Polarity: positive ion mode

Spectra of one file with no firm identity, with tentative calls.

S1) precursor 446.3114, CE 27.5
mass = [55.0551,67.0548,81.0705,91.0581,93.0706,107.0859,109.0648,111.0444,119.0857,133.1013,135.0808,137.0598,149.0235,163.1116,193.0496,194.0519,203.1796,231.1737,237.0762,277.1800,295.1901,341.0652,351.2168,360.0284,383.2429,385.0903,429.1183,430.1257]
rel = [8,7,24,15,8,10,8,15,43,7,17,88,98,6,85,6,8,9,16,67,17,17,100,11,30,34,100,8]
Fragments with one fitting formula: 163.1116 C11H15O+, 135.0808 C9H11O+, 133.1013 C10H13+, 119.0857 C9H11+, 111.0444 C6H7O2+, 109.0648 C7H9O+, 107.0859 C8H11+, 93.0706 C7H9+, 81.0705 C6H9+, 67.0548 C5H7+.

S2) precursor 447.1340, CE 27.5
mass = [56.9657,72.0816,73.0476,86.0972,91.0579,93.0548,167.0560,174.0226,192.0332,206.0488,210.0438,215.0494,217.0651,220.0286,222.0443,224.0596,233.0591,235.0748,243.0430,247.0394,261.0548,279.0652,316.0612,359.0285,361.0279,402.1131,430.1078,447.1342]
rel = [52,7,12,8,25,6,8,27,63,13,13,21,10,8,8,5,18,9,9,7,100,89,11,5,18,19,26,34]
Losses from the precursor: NH3 to 430.1078, CH3NO to 402.1131. Candidate ion formulas, none certain: C20H23N4O6S+, score 0.61. Under C20H23N4O6S+: assigned ions: 430.1078 C20H20N3O6S+, 402.1131 C19H20N3O5S+, 235.0748 C8H15N2O4S+, 233.0591 C8H13N2O4S+, 224.0596 C7H14NO5S+, 222.0443 C7H12NO5S+, 220.0286 C7H10NO5S+, 210.0438 C6H12NO5S+, 206.0488 C7H12NO4S+, 192.0332 C6H10NO4S+, 174.0226 C6H8NO3S+, 93.0548 C3H9O3+, 91.0579 C4H11S+, 86.0972 C5H12N+, 72.0816 C4H10N+.

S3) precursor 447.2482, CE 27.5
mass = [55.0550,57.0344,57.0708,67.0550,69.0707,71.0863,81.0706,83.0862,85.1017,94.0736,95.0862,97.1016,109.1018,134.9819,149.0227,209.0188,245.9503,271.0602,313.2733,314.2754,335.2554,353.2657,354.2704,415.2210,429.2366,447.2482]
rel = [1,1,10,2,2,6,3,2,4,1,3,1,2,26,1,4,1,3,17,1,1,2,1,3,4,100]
Tentatively CCCCCCCCCCCCCCCC(=O)OCC(O)COP(=O)(O)OC or a related isomer (C20H41O7P, [M+Na]+). Class: Glycerophospholipids.
Fragment ions: 55.0550: C4H7+; 57.0344: C3H5O+; 57.0708: C4H9+; 67.0550: C5H7+; 69.0707: C5H9+; 71.0863: C5H11+; 81.0706: C6H9+; 83.0862: C6H11+; 85.1017: C6H13+; 95.0862: C7H11+; 97.1016: C7H13+; 109.1018: C8H13+; 134.9819: CH5NaO4P+; 209.0188: C4H11NaO6P+; 447.2482: precursor
Structure candidates for C20H41O7P [M+Na]+, most likely first: 0.51 CCCCCCCCCCCCCCCC(=O)OCC(O)COP(=O)(O)OC; 0.05 CCCCCCCCCCCCCCCC(=O)OC(CO)COP(=O)(O)OC (in silico); 0.44 none of these

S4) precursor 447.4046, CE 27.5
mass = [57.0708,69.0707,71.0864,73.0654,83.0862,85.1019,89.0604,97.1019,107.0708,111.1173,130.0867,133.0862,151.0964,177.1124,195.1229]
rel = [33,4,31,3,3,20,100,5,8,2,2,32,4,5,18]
Tentatively 2-[2-[2-(2-octadecoxyethoxy)ethoxy]ethoxy]ethanol, CCCCCCCCCCCCCCCCCCOCCOCCOCCOCCO or a related isomer (C26H54O5, [M+H]+).
Fragment ions: 57.0708: C4H9+; 71.0864: C5H11+; 85.1019: C6H13+; 97.1019: C7H13+; 107.0708: C4H11O3+; 151.0964: C6H15O4+; 195.1229: C8H19O5+
Structure candidates for C26H54O5 [M+H]+, most likely first: 0.53 2-[2-[2-(2-octadecoxyethoxy)ethoxy]ethoxy]ethanol, CCCCCCCCCCCCCCCCCCOCCOCCOCCOCCO; 0.47 none of these

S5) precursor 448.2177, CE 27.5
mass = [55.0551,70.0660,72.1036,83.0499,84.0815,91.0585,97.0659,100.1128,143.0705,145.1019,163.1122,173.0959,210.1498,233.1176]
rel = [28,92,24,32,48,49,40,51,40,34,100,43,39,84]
Best ion formula, uncertain: C20H34NO10+.
Fragment ions: 55.0551: C4H7+; 83.0499: C5H7O+; 97.0659: C6H9O+; 143.0705: C7H11O3+; 145.1019: C11H13+; 163.1122: C11H15O+; 173.0959: C12H13O+; 210.1498: C12H20NO2+; 233.1176: C14H17O3+

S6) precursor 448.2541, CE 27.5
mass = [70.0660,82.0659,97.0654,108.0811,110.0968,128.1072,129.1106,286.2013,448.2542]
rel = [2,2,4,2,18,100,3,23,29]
Losses from the precursor: C6H10O5 to 286.2013. Fragments with one fitting formula: 128.1072 C7H14NO+, 110.0968 C7H12N+. Candidate ion formulas, none certain: C21H38NO9+, score 0.89.

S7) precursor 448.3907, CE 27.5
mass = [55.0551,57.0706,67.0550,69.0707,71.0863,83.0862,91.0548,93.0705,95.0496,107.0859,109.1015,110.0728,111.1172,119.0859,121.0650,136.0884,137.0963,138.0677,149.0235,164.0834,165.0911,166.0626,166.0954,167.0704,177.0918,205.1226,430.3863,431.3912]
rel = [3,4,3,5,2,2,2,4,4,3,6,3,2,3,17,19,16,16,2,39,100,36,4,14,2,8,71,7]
Fragments with one fitting formula: 137.0963 C9H13O+, 121.0650 C8H9O+, 109.1015 C8H13+.

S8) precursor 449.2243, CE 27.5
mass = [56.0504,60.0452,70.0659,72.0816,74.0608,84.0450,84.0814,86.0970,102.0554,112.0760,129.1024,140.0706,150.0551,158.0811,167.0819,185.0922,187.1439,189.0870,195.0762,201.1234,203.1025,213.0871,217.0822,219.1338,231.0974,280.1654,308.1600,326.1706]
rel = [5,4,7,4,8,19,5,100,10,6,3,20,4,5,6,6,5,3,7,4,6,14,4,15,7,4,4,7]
C18H33N4O9+; most likely C18H32N4O9 as [M+H]+. No structure assigned.
Fragment ions: 56.0504: C3H6N+; 70.0659: C4H8N+; 72.0816: C4H10N+; 74.0608: C3H8NO+; 84.0450: C4H6NO+; 84.0814: C5H10N+; 86.0970: C5H12N+; 102.0554: C4H8NO2+; 112.0760: C6H10NO+; 140.0706: C7H10NO2+; 150.0551: C8H8NO2+; 158.0811: C7H12NO3+; 167.0819: C8H11N2O2+; 185.0922: C8H13N2O3+; 187.1439: C9H19N2O2+; 195.0762: C9H11N2O3+; 203.1025: C8H15N2O4+; 213.0871: C9H13N2O4+; 217.0822: C8H13N2O5+; 219.1338: C9H19N2O4+; 231.0974: C9H15N2O5+; 280.1654: C14H22N3O3+

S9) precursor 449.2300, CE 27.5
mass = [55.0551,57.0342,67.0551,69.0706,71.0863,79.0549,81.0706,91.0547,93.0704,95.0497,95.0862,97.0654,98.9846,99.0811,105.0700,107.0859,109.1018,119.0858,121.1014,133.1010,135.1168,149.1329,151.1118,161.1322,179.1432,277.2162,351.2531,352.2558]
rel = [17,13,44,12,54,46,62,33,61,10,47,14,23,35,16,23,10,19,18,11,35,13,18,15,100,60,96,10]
Tentatively the lipid LPA 18:3;O (C21H37O8P, [M+H]+).
Fragment ions: 55.0551: C4H7+; 57.0342: C3H5O+; 67.0551: C5H7+; 69.0706: C5H9+; 71.0863: C5H11+; 79.0549: C6H7+; 81.0706: C6H9+; 91.0547: C7H7+; 93.0704: C7H9+; 95.0497: C6H7O+; 95.0862: C7H11+; 97.0654: C6H9O+; 98.9846: H4O4P+; 99.0811: C6H11O+; 105.0700: C8H9+; 107.0859: C8H11+; 109.1018: C8H13+; 119.0858: C9H11+; 121.1014: C9H13+; 133.1010: C10H13+; 135.1168: C10H15+; 149.1329: C11H17+; 151.1118: C10H15O+; 161.1322: C12H17+; 179.1432: C12H19O+; 277.2162: C18H29O2+; 351.2531: C21H35O4+ (loss of H3PO4)

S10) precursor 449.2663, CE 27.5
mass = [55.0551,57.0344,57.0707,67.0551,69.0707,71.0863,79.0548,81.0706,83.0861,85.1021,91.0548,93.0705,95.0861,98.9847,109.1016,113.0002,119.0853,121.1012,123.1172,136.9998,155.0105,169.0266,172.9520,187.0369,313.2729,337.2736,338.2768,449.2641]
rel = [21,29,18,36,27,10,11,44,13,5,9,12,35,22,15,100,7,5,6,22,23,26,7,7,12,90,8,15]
Tentatively CCCCCC=CCC=CCCCCCCCC(=O)OCC(O)COP(=O)(O)OC or a related isomer (C22H41O7P, [M+H]+).
Fragment ions: 55.0551: C4H7+; 57.0344: C3H5O+; 57.0707: C4H9+; 67.0551: C5H7+; 69.0707: C5H9+; 71.0863: C5H11+; 79.0548: C6H7+; 81.0706: C6H9+; 83.0861: C6H11+; 85.1021: C6H13+; 91.0548: C7H7+; 93.0705: C7H9+; 95.0861: C7H11+; 98.9847: H4O4P+; 109.1016: C8H13+; 113.0002: CH6O4P+; 119.0853: C9H11+; 121.1012: C9H13+; 123.1172: C9H15+; 136.9998: C3H6O4P+; 155.0105: C3H8O5P+; 169.0266: C4H10O5P+; 187.0369: C4H12O6P+; 337.2736: C21H37O3+; 449.2641: precursor
Structure candidates for C22H41O7P [M+H]+, most likely first: 0.50 CCCCCC=CCC=CCCCCCCCC(=O)OCC(O)COP(=O)(O)OC; 0.04 CCCCCC=CCC=CCCCCCCCC(=O)OC(CO)COP(=O)(O)OC (in silico); 0.46 none of these

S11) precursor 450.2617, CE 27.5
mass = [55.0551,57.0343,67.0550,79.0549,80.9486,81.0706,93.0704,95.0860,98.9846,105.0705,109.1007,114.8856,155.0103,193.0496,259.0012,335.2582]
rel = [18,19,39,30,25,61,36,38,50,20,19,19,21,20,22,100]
Fragments with one fitting formula: 105.0705 C8H9+, 95.0860 C7H11+, 93.0704 C7H9+, 81.0706 C6H9+, 79.0549 C6H7+. Candidate ion formulas, none certain: C21H41NO7P+, score 0.41.

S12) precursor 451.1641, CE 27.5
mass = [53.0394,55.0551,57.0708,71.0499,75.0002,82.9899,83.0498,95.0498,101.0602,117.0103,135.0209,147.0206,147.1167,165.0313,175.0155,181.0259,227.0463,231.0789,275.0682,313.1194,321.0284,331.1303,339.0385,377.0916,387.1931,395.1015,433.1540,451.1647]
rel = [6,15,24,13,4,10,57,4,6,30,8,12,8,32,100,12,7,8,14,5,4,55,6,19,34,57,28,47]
Best ion formula, uncertain: C19H33O8P2+.
Fragment ions: 53.0394: C4H5+; 55.0551: C4H7+; 57.0708: C4H9+; 71.0499: C4H7O+; 82.9899: H4O3P+; 83.0498: C5H7O+; 101.0602: C5H9O2+; 135.0209: C4H8O3P+; 147.0206: C5H8O3P+; 147.1167: C11H15+; 165.0313: C5H10O4P+; 175.0155: C6H8O4P+; 181.0259: C5H10O5P+; 227.0463: C10H12O4P+; 231.0789: C10H16O4P+; 321.0284: C11H15O7P2+; 377.0916: C15H23O7P2+ (loss of C4H10O); 395.1015: C15H25O8P2+ (loss of C4H8); 433.1540: C19H31O7P2+ (loss of H2O); 451.1647: precursor

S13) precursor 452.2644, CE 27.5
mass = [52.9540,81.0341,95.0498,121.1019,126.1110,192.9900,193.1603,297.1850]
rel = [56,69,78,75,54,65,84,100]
Best ion formula, uncertain: C24H38NO7+.

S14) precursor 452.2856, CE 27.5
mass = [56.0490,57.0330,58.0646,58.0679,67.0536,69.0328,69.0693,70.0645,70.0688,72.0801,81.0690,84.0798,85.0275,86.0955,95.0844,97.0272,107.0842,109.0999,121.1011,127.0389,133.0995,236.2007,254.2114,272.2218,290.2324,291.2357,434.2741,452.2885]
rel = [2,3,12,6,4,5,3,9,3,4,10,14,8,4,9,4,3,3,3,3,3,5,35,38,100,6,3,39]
Losses from the precursor: C6H10O5 to 290.2324, C6H12O6 to 272.2218. Candidate ion formulas, none certain: C21H42NO9+, score 0.84. Under C21H42NO9+: main product ions: 290.2324 C15H32NO4+, 272.2218 C15H30NO3+, 254.2114 C15H28NO2+, 236.2007 C15H26NO+, 72.0801 C4H10N+, 70.0645 C4H8N+, 69.0328 C4H5O+, 58.0646 C3H8N+.

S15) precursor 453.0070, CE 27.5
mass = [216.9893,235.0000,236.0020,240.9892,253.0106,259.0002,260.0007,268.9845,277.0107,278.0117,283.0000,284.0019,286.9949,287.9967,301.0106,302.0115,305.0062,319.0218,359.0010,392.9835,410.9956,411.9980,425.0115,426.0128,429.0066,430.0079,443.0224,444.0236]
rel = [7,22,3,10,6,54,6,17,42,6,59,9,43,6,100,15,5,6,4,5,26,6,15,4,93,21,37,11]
Candidate ion formulas, none certain: C14H14O15P+, score 0.17.

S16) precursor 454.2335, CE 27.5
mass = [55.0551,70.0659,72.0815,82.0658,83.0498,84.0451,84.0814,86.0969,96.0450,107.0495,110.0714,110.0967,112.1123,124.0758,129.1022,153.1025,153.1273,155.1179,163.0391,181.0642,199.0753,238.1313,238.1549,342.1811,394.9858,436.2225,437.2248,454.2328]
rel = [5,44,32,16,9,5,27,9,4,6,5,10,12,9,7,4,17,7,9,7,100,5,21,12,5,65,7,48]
Best ion formula, uncertain: C25H32N3O5+.
Fragment ions: 55.0551: C4H7+; 70.0659: C4H8N+; 72.0815: C4H10N+; 82.0658: C5H8N+; 83.0498: C5H7O+; 84.0451: C4H6NO+; 84.0814: C5H10N+; 86.0969: C5H12N+; 96.0450: C5H6NO+; 107.0495: C7H7O+; 110.0714: C5H8N3+; 110.0967: C7H12N+; 112.1123: C7H14N+; 124.0758: C7H10NO+; 129.1022: C6H13N2O+; 153.1025: C8H13N2O+; 153.1273: C10H17O+; 155.1179: C8H15N2O+; 163.0391: C9H7O3+; 199.0753: C13H11O2+; 238.1549: C12H20N3O2+; 342.1811: C19H24N3O3+; 454.2328: precursor

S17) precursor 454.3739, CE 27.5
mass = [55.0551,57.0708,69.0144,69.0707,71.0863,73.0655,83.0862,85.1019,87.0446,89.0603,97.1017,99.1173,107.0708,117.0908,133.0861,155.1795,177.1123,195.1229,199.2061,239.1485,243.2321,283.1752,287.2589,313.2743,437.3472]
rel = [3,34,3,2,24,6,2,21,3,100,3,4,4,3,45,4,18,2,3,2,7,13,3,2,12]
Tentatively CCCCCCCCCCCOCCOCCOCCOCCOCCOCCO or a related isomer (C23H48O7, [M+NH4]+). Class: Organooxygen compounds.
Fragment ions: 57.0708: C4H9+; 71.0863: C5H11+; 73.0655: C4H9O+; 85.1019: C6H13+; 89.0603: C4H9O2+; 99.1173: C7H15+; 133.0861: C6H13O3+; 177.1123: C8H17O4+; 243.2321: C15H31O2+; 283.1752: C12H27O7+; 437.3472: C23H49O7+ (loss of NH3)
Structure candidates for C23H48O7 [M+NH4]+, most likely first: 0.67 CCCCCCCCCCCOCCOCCOCCOCCOCCOCCO; 0.33 none of these

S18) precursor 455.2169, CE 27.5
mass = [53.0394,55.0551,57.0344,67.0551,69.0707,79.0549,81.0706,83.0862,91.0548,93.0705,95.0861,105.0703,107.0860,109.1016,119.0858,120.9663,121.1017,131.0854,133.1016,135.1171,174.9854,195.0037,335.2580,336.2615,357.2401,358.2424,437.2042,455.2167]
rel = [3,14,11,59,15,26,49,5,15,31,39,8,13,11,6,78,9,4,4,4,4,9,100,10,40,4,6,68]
Ion formula C21H37NaO7P+; adduct and structure open. Class: Glycerophospholipids.
Fragment ions: 55.0551: C4H7+; 57.0344: C3H5O+; 67.0551: C5H7+; 69.0707: C5H9+; 79.0549: C6H7+; 81.0706: C6H9+; 83.0862: C6H11+; 91.0548: C7H7+; 93.0705: C7H9+; 95.0861: C7H11+; 105.0703: C8H9+; 107.0860: C8H11+; 109.1016: C8H13+; 119.0858: C9H11+; 121.1017: C9H13+; 131.0854: C10H11+; 135.1171: C10H15+; 195.0037: C3H9NaO6P+; 357.2401: C21H34NaO3+ (loss of H3PO4); 455.2167: precursor

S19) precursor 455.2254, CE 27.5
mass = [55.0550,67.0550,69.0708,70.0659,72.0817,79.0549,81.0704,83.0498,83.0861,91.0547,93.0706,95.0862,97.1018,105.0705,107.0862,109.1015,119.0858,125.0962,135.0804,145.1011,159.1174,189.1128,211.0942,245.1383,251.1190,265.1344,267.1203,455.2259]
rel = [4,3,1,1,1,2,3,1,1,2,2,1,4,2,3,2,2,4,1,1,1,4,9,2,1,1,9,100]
Fragments with one fitting formula: 159.1174 C12H15+, 145.1011 C11H13+, 135.0804 C9H11O+, 125.0962 C8H13O+, 119.0858 C9H11+, 109.1015 C8H13+, 107.0862 C8H11+, 105.0705 C8H9+, 97.1018 C7H13+, 95.0862 C7H11+, 91.0547 C7H7+, 83.0861 C6H11+, 83.0498 C5H7O+, 81.0704 C6H9+.
